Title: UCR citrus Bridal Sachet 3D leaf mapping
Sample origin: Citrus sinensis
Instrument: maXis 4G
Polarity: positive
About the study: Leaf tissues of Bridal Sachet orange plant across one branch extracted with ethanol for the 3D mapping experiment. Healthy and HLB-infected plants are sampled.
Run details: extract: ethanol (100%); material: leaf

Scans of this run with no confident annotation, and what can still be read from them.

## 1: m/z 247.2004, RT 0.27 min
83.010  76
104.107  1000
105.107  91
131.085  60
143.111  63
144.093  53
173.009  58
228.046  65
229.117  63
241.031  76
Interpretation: By mass alone: 104.107 C5H14NO+. Commonly read as 104.107 (choline), though other structures fit.

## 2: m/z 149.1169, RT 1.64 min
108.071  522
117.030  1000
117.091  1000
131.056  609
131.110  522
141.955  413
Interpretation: Tentative composition C7H17O3+.

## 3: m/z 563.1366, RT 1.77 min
157.017  92
245.026  283 [C9H9O8+]
265.087  81 [C17H13O3+]
266.076  97
291.034  1000 [C10H11O10+]
291.070  77 [C11H15O9+]
292.044  187
293.090  105
433.100  171 [C17H21O13+]
560.279  99
Interpretation: Tentative composition C26H27O14+. This scan alone may not settle the call.

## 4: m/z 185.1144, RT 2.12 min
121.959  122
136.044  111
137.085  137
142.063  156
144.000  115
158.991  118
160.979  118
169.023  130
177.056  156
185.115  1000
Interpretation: Tentative composition C6H13N6O+. This ion alone may not settle the call. Some main peaks are unassigned, so the spectrum may be mixed.

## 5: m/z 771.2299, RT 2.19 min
313.069  988 [C17H13O6+]
343.081  1000 [C18H15O7+]
344.078  329
367.080  239 [C20H15O7+]
397.092  300 [C21H17O8+]
409.089  601 [C22H17O8+]
427.097  442 [C22H19O9+]
445.112  589 [C22H21O10+]
753.217  461 [C34H41O19+ (loss of H2O)]
771.230  522 [C34H43O20+ (precursor)]
Interpretation: [M+H]+ of C34H42O20; a weak lead is 7-O-[alpha-rhamnosyl-(1->2)-glucosyl]isoscoparin, COc1cc(-c2cc(=O)c3c(O)c(C4OC(CO)C(O)C(O)C4O)c(OC4OC(CO)C(O)C(O)C4OC4OC(C)C(O)C(O)C4O)cc3o2)ccc1O or something close to it. Likely class: Flavonoids.

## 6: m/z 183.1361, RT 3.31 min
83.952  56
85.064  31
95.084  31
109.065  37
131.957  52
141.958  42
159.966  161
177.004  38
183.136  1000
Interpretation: The ion is C9H20NaO2+. This ion alone may not settle the call.

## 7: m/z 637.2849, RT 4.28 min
336.186  147
351.195  143 [C23H27O3+]
371.171  168 [C18H27O8+]
371.230  172
415.215  353 [C17H35O11+]
416.207  151
450.065  202
475.233  1000 [C26H35O8+]
476.242  370
542.259  143
Interpretation: Likely formula C32H44O13 ([M+H]+, ion C32H45O13+). This scan alone may not settle the call.

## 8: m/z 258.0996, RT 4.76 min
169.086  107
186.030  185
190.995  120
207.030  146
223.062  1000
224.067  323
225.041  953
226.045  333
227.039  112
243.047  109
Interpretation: Reads as siloxane background ion.

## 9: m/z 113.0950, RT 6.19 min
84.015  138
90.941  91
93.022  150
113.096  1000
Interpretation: The ion is C7H13O+. This scan alone may not settle the call.

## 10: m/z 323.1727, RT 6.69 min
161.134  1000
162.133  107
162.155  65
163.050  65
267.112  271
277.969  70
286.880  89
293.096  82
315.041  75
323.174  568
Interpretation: The ion is C20H23N2O2+. This scan alone may not settle the call.

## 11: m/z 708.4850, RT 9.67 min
121.064  36 [C8H9O+]
133.083  77
135.116  26 [C10H15+]
177.112  44 [C8H17O4+]
233.189  83 [C16H25O+]
277.216  93 [C18H29O2+]
278.229  24
691.467  104
692.462  28 [C35H66NO12+ (loss of CH4)]
708.487  1000 [C36H70NO12+ (precursor)]
Interpretation: The ion is C36H70NO12+. This scan alone may not settle the call.

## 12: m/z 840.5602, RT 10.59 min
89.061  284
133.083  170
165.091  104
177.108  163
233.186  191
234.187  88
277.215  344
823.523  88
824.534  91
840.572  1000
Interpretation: Tentative composition C42H82NO15+. This scan alone may not settle the call.

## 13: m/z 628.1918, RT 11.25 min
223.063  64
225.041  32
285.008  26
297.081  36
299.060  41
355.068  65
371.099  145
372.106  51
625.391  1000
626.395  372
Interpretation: Reads as siloxane background ion. This scan alone may not settle the call.

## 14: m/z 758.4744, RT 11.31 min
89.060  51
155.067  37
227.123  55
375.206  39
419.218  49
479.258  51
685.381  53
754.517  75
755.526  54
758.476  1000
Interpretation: By mass alone: 89.060 C4H9O2+. Commonly read as 89.060 (polyethylene glycol unit), though other structures fit.

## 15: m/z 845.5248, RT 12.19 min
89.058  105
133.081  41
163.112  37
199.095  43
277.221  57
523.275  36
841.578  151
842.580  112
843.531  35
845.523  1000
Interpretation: The ion is C42H78NaO15+. This ion alone may not settle the call.

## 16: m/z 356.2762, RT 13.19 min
80.941  74
107.076  83
129.987  88
165.089  111 [C10H13O2+]
175.131  83 [C9H19O3+]
190.893  101
205.947  51
227.128  1000 [C12H19O4+]
228.134  157
354.245  83
Interpretation: [M+NH4]+ of C20H34O4; best candidate, uncertain: CC(C)(C)CC(C)(C)c1ccc(OCCOCCOCCO)cc1. This scan alone may not settle the call.
Chance of each structure for C20H34O4 [M+NH4]+: CC(C)(C)CC(C)(C)c1ccc(OCCOCCOCCO)cc1, p=0.63; CCCCCC(C)(C)c1ccc(OCCOCCOCCO)cc1, p=0.03; something else, p=0.34

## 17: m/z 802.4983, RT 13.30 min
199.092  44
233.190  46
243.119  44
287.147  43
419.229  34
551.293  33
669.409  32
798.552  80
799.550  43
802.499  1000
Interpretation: No confident match or formula.
